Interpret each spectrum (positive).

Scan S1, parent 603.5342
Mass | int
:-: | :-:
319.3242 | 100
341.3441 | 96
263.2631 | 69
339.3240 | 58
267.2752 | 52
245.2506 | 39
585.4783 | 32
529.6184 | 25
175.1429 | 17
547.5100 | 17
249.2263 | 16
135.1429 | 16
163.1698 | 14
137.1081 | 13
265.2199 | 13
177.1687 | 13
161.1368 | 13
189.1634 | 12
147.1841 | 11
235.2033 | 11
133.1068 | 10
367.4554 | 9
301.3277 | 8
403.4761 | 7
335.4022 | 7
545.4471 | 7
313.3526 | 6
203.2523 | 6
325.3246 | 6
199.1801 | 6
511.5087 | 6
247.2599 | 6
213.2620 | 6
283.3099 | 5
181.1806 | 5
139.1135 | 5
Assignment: Composition C39H71O4+; not identified further. A better scan would help confirm this. Retention 21.5 min.

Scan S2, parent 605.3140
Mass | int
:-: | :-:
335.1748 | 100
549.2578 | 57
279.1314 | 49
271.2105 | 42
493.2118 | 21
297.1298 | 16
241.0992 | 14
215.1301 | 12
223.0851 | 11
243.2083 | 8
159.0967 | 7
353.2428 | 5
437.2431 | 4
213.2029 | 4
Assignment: Composition C33H51O6P2+; not identified further. A better scan would help confirm this. Retention 20.6 min.

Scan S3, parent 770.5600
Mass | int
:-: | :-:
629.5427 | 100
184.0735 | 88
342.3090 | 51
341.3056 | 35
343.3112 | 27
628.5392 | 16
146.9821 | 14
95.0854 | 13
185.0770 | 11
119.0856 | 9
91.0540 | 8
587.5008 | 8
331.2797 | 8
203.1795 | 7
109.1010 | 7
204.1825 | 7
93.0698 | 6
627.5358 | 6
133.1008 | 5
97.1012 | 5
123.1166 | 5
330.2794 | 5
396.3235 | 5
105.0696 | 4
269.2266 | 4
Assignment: Mass differences fit C2H8NO4P to 629.5427. Low-mass fragments fit 133.1008 C10H13+, 119.0856 C9H11+, 109.1010 C8H13+, 97.1012 C7H13+, 95.0854 C7H11+, 93.0698 C7H9+, 91.0540 C7H7+. No formula scored well. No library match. Retention 21.3 min.

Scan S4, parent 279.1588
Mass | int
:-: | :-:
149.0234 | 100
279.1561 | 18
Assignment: Likely formula C16H22O4 ([M+H]+, ion C16H23O4+). Class: Benzene and substituted derivatives. Retention 21.4 min.
Assigned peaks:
- m/z 149.0234 C8H5O3+
- m/z 279.1561 precursor
Possible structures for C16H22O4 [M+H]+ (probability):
- 0.23 Dibutyl phthalate, CCCCOC(=O)c1ccccc1C(=O)OCCCC
- 0.09 Diisobutyl phthalate, CC(C)COC(=O)c1ccccc1C(=O)OCC(C)C
- 0.07 Octyl hydrogen phthalate, CCCCCCCCOC(=O)c1ccccc1C(=O)O
- 0.61 something else

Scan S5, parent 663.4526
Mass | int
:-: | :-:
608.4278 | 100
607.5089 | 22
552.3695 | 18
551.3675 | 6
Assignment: Composition C42H64O4P+; not identified further. A better scan would help confirm this. Retention 21.5 min.

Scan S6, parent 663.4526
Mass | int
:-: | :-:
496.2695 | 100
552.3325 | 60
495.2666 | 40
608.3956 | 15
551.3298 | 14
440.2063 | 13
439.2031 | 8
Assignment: [M+H]+ of C42H63O4P, probably Tris(2,4-di-tert-butylphenyl)phosphate, CC(C)(C)c1ccc(OP(=O)(Oc2ccc(C(C)(C)C)cc2C(C)(C)C)Oc2ccc(C(C)(C)C)cc2C(C)(C)C)c(C(C)(C)C)c1. Retention 21.5 min.

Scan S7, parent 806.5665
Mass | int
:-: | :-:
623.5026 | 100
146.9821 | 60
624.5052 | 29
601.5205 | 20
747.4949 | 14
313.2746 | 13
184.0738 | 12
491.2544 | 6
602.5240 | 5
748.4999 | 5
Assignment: Tentative composition C44H82NNaO8P+. Retention 20.3 min.
Assigned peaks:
- m/z 146.9821 C2H5NaO4P+
- m/z 313.2746 C19H37O3+
- m/z 491.2544 C25H41NaO6P+
- m/z 601.5205 C39H69O4+
- m/z 747.4949 C41H73NaO8P+

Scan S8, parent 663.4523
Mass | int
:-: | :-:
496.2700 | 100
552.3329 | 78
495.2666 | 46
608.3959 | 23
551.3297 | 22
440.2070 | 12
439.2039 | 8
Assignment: [M+H]+ of C42H63O4P, probably Tris(2,4-di-tert-butylphenyl)phosphate, CC(C)(C)c1ccc(OP(=O)(Oc2ccc(C(C)(C)C)cc2C(C)(C)C)Oc2ccc(C(C)(C)C)cc2C(C)(C)C)c(C(C)(C)C)c1. Retention 21.3 min.

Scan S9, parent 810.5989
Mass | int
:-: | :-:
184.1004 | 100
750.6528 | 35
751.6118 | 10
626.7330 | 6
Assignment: Tentative composition C46H85NO8P+. Class: Glycerophospholipids. Retention 21.0 min.

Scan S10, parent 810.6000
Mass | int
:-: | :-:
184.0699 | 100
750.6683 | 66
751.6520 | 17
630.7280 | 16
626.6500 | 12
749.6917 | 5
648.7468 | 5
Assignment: Tentative composition C46H85NO8P+. Retention 21.1 min.

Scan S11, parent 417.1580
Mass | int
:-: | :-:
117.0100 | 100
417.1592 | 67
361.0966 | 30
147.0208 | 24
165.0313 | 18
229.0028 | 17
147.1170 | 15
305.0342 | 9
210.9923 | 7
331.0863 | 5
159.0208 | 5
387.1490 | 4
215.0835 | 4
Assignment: [M+H]+ of C19H30O6P2; best candidate, uncertain: CC(C)(C)c1ccc(OP2OCC3(COP(O)OC3)CO2)c(C(C)(C)C)c1. Retention 20.6 min.
Assigned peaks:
- m/z 147.0208 C5H8O3P+
- m/z 147.1170 C11H15+
- m/z 159.0208 C6H8O3P+
- m/z 210.9923 C5H9O5P2+
- m/z 215.0835 C10H16O3P+
- m/z 229.0028 C5H11O6P2+
- m/z 305.0342 C11H15O6P2+
- m/z 331.0863 C14H21O5P2+
- m/z 361.0966 C15H23O6P2+
- m/z 387.1490 C18H29O5P2+
- m/z 417.1592 precursor
Possible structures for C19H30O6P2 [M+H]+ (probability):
- 0.57 CC(C)(C)c1ccc(OP2OCC3(COP(O)OC3)CO2)c(C(C)(C)C)c1
- 0.03 CC(C)(C)c1cccc(C(C)(C)C)c1OP1OCC2(COP(O)OC2)CO1 (in silico)
- 0.40 something else

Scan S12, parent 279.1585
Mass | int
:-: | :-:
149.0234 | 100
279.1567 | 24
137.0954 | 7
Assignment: [M+H]+ of C16H22O4; a weak lead is Dibutyl phthalate, CCCCOC(=O)c1ccccc1C(=O)OCCCC or something close to it. Retention 21.1 min.
Assigned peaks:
- m/z 137.0954 C9H13O+
- m/z 149.0234 C8H5O3+
- m/z 279.1567 precursor
Possible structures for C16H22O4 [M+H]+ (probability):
- 0.51 Dibutyl phthalate, CCCCOC(=O)c1ccccc1C(=O)OCCCC
- 0.07 Diisobutyl phthalate, CC(C)COC(=O)c1ccccc1C(=O)OCC(C)C
- 0.05 MEHP, CCCCC(CC)COC(=O)c1ccccc1C(=O)O
- 0.37 something else

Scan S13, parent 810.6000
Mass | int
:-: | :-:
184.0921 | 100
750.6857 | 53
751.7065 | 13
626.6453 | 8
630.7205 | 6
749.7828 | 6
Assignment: Tentative composition C46H85NO8P+. A better scan would help confirm this. Some main peaks are unassigned, so the spectrum may be mixed. Retention 21.3 min.

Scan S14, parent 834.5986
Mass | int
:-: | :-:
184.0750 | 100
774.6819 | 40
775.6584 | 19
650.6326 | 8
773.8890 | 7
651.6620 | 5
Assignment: Likely formula C48H84NO8P ([M+H]+, ion C48H85NO8P+). A better scan would help confirm this. Retention 20.4 min.
Assigned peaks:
- m/z 184.0750 C12H10NO+

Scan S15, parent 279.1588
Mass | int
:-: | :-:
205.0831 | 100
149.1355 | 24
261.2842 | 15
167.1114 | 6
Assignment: Composition C16H23O4+; not identified further. A better scan would help confirm this. Some main peaks are unassigned, so the spectrum may be mixed. Retention 21.4 min.

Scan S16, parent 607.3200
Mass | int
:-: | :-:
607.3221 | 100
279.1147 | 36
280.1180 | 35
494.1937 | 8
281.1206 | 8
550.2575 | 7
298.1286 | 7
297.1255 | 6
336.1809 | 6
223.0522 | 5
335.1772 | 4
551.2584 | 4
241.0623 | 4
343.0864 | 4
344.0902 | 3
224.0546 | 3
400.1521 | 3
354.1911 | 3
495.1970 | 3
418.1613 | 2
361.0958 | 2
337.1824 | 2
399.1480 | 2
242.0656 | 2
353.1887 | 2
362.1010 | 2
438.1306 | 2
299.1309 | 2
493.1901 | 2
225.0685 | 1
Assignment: Tentative composition C33H51O6P2+. The selected precursor is its M+2 isotope peak. Retention 20.6 min.

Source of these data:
Organism or sample type: Homo sapiens
Instrument: LTQ Orbitrap Velos
Method: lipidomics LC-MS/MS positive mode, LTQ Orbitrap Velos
Time: 48 h
Material: hepatocarcinoma cell line cells
Treatment: mock infection (no virus)
Extract: chloroform/methanol lipid phase (MPLEx)
Dataset: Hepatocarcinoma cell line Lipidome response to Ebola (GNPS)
Keywords: omics, lipidomics, Ebola
